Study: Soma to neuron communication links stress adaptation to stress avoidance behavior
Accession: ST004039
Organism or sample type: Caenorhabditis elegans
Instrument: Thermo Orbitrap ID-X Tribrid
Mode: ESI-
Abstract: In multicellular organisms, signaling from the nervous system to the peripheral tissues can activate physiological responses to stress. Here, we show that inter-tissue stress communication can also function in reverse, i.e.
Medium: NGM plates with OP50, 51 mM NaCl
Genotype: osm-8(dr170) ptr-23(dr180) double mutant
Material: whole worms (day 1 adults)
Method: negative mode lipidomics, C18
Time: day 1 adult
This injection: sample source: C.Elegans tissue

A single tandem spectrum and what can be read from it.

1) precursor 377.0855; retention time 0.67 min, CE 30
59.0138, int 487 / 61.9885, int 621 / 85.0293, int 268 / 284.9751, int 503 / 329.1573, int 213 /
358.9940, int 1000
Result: No annotation. The spectrum may be mixed.
